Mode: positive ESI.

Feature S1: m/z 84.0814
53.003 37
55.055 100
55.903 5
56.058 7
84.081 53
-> Best ion formula, uncertain: C5H10N+. (p = 0.85). Observed at 15.9 min.
Peak assignments: 55.055 C4H7+; 84.081 precursor

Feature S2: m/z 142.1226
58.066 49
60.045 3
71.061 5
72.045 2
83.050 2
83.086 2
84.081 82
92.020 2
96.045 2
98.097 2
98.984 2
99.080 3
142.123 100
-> Ion C8H16NO+, likely [M+H]+ of C8H15NO; structure open. (p = 0.72). Observed at 15.9 min.
Peak assignments: 58.066 C3H8N+; 84.081 C5H10N+; 142.123 precursor

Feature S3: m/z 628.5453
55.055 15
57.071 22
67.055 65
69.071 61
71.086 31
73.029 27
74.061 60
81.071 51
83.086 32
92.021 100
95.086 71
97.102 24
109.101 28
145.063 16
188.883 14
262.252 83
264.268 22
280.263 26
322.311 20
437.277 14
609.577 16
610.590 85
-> Low-mass fragments fit 109.101 C8H13+, 97.102 C7H13+, 95.086 C7H11+, 83.086 C6H11+, 81.071 C6H9+, 74.061 C3H8NO+, 73.029 C3H5O2+, 71.086 C5H11+, 69.071 C5H9+, 67.055 C5H7+. Observed at 15.9 min.

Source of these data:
Source: Homo sapiens
MS platform: Q-Exactive MS
Study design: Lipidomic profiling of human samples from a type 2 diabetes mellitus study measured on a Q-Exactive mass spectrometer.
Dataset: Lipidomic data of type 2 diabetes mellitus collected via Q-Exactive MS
